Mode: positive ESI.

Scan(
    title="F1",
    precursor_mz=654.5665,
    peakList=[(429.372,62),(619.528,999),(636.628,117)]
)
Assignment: Tentative composition C39H76NO6+. Observed at 8.4 min.
Annotated peaks: 619.528 C39H71O5+

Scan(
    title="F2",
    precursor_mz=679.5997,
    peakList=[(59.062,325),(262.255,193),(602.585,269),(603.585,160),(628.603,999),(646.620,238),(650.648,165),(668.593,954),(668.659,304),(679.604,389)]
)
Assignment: Likely inorganic or metal-containing ion. Observed at 8.1 min.

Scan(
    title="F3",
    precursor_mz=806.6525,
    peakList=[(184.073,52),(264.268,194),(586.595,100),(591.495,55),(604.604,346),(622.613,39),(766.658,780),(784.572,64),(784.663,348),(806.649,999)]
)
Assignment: Probably HexCer 40:1;O2, C46H89NO8, as [M+Na]+. Observed at 7.9 min.
Annotated peaks: 264.268 C18H34N+; 586.595 C40H76NO+; 604.604 C40H78NO2+; 622.613 C40H80NO3+; 766.658 C46H88NO7+; 806.649 precursor

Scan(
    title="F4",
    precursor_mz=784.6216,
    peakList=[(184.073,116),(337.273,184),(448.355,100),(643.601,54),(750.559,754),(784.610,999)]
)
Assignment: Tentative composition C45H87NO7P+. Observed at 8.3 min.

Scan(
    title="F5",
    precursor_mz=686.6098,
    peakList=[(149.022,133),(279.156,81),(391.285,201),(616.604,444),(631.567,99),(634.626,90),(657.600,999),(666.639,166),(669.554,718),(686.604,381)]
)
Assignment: Likely inorganic or metal-containing ion. Observed at 8.3 min.

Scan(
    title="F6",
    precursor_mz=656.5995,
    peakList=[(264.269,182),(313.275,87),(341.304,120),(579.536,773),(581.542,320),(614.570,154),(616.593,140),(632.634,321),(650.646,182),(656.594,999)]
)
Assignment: Tentatively the lipid Cer 41:2;O2 (C41H79NO3, [M+Na]+). Another ion of the same compound would help confirm this. Observed at 8.3 min.
Annotated peaks: 264.269 C18H34N+; 313.275 C19H37O3+; 341.304 C21H41O3+; 656.594 precursor

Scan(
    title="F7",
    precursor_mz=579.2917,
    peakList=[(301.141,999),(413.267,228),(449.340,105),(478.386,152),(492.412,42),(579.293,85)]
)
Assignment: Tentative composition C32H44NaO8+. Observed at 8.3 min.

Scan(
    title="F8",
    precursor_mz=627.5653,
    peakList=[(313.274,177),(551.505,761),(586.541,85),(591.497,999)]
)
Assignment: Tentative composition C37H75N2O5+. Another ion of the same compound would help confirm this. Much of the strong signal is not assigned to this ion. Observed at 7.9 min.

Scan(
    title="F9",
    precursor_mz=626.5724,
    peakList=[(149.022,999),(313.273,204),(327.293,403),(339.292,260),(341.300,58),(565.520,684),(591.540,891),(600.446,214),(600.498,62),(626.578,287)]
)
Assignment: The ion is C38H76NO5+. Observed at 8.1 min.

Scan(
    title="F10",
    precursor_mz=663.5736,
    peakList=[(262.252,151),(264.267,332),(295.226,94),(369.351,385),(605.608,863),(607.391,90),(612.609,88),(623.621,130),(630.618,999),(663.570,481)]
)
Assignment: The ion is C45H75O3+. Much of the strong signal is not assigned to this ion. Observed at 8.5 min.

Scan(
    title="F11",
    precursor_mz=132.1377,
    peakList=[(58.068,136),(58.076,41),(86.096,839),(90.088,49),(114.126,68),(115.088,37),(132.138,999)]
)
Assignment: Tentative composition C7H18NO+. Likely class: Organonitrogen compounds. This scan alone may not settle the call. Observed at 8.4 min.
Chance of each structure for C7H17NO [M+H]+: N-methyl-N-propylpropan-1-amine oxide, CCC[N+](C)([O-])CCC (in silico): 0.11; other: 0.89
Annotated peaks: 86.096 C5H12N+; 132.138 precursor

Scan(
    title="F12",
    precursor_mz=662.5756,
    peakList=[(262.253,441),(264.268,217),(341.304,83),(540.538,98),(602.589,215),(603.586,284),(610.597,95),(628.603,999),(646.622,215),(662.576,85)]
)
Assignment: Tentative composition C41H76NO5+. Much of the strong signal is not assigned to this ion. Observed at 8.1 min.

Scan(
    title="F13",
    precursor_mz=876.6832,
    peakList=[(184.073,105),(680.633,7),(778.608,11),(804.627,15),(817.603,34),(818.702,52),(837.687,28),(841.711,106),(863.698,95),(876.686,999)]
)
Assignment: Tentative composition C52H95NO7P+. Observed at 8.1 min.

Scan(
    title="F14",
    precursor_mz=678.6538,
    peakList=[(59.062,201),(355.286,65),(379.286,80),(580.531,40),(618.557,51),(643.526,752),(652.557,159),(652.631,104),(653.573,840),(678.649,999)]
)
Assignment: Likely inorganic or metal-containing ion. Observed at 8.0 min.

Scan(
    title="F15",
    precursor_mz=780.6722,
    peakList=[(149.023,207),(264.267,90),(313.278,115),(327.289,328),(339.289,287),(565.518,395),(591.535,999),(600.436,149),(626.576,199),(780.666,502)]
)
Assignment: Tentatively the lipid HexCer 41:1;O2 (C47H91NO8, [M+H-H2O]+). Another ion of the same compound would help confirm this. Observed at 8.1 min.
Annotated peaks: 149.023 C8H5O3+; 264.267 C18H34N+; 313.278 C22H35N+•; 327.289 C20H39O3+; 339.289 C21H39O3+; 565.518 C36H69O4+; 591.535 C38H71O4+; 780.666 precursor

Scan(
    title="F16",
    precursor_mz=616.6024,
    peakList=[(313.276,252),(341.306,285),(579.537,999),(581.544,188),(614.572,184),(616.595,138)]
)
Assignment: Tentative composition C41H78NO2+. Another ion of the same compound would help confirm this. Much of the strong signal is not assigned to this ion. Observed at 8.3 min.

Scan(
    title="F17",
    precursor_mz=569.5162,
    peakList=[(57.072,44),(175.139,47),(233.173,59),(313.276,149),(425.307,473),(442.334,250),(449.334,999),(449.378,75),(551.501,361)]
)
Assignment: The ion is C35H69O5+. Much of the strong signal is not assigned to this ion. Observed at 7.9 min.

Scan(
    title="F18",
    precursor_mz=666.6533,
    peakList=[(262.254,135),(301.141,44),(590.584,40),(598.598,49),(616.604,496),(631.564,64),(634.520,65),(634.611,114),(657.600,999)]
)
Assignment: Likely inorganic or metal-containing ion. Observed at 8.3 min.

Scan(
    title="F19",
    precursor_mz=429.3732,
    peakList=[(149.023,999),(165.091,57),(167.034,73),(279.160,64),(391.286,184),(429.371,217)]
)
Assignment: The ion is C29H49O2+. This scan alone may not settle the call. Much of the strong signal is not assigned to this ion. Observed at 8.4 min.

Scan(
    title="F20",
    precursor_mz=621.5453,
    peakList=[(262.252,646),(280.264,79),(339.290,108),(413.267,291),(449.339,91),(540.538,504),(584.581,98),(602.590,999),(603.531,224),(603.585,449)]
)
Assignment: The ion is C39H73O5+. This scan alone may not settle the call. Much of the strong signal is not assigned to this ion. Observed at 8.1 min.

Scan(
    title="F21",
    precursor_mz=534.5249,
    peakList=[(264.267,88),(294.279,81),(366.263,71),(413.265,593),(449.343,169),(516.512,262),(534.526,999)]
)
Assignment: Tentative composition C35H68NO2+. This scan alone may not settle the call. Observed at 8.4 min.

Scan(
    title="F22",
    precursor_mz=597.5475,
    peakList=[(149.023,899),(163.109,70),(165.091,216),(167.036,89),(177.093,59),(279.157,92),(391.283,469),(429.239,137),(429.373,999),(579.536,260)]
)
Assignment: Tentative composition C37H73O5+. Much of the strong signal is not assigned to this ion. Observed at 8.4 min.

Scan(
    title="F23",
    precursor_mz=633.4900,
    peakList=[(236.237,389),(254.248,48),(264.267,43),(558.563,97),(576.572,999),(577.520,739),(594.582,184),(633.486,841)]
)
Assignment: Tentative composition C37H70KO5+. Another ion of the same compound would help confirm this. Observed at 8.0 min.

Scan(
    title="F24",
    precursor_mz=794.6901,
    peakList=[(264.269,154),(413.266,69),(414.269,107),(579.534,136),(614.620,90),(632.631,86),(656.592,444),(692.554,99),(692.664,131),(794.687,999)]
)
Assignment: Probably HexCer 42:1;O2, C48H93NO8, as [M+H-H2O]+. Observed at 8.4 min.
Annotated peaks: 264.269 C18H34N+; 413.266 C26H37O4+; 579.534 C37H71O4+; 614.620 C42H80NO+; 632.631 C42H82NO2+; 692.554 C42H76O7+•; 794.687 precursor

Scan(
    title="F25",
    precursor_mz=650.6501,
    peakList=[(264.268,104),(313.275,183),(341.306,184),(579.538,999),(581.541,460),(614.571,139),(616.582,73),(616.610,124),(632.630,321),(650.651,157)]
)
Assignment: Tentative composition C42H84NO3+. Much of the strong signal is not assigned to this ion. Observed at 8.3 min.

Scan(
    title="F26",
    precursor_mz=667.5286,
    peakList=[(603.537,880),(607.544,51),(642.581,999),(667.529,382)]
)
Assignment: Tentative composition C41H72NaO5+. Another ion of the same compound would help confirm this. Observed at 8.1 min.

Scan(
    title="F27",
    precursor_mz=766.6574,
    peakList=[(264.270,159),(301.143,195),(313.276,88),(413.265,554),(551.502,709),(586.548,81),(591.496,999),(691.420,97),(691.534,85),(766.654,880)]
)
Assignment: Probably HexCer 40:1;O2, C46H89NO8, as [M+H-H2O]+. Observed at 7.9 min.
Annotated peaks: 301.143 C18H21O4+; 551.502 C35H67O4+; 591.496 C37H67O5+; 766.654 precursor

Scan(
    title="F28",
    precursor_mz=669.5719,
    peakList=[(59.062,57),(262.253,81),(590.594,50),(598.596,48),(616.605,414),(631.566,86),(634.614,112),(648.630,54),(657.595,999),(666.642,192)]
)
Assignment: Likely inorganic or metal-containing ion. Observed at 8.3 min.

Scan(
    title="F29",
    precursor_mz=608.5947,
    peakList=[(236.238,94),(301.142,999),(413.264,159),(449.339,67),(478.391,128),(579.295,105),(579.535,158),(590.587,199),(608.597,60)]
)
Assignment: Tentative composition C39H78NO3+. This scan alone may not settle the call. Much of the strong signal is not assigned to this ion. Observed at 8.3 min.

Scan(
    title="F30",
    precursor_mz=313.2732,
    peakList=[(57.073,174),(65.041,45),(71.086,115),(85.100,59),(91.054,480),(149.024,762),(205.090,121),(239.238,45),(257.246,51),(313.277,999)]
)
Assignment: By mass alone: 91.054 C7H7+, 85.100 C6H13+, 71.086 C5H11+. No confident formula. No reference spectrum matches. Observed at 7.9 min.

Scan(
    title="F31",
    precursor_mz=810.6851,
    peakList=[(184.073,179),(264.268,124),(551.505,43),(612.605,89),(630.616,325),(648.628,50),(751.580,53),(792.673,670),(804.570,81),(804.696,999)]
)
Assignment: The ion is C48H92NO8+. Likely class: Sphingolipids. Observed at 7.9 min.
Annotated peaks: 184.073 C9H12O4+•; 264.268 C18H34N+; 551.505 C35H67O4+; 612.605 C42H78NO+; 630.616 C42H80NO2+; 648.628 C42H82NO3+; 792.673 C48H90NO7+

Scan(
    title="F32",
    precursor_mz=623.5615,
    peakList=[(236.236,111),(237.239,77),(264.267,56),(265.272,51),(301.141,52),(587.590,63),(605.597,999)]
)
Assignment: The ion is C39H75O5+. Much of the strong signal is not assigned to this ion. Observed at 8.5 min.

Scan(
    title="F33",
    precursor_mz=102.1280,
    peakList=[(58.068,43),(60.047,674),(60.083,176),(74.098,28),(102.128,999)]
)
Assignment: Tentative composition C6H16N+. Observed at 8.4 min.

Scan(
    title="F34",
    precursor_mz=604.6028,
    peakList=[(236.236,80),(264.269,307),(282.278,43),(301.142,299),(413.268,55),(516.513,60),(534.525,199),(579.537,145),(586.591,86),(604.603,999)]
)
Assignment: Tentative composition C40H78NO2+. Observed at 8.4 min.
Annotated peaks: 236.236 C16H30N+; 264.269 C18H34N+; 282.278 C18H36NO+; 516.513 C35H66NO+; 534.525 C35H68NO2+; 586.591 C40H76NO+; 604.603 precursor

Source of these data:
Method: QTOF positive mode
Run type: pooled QC
Project: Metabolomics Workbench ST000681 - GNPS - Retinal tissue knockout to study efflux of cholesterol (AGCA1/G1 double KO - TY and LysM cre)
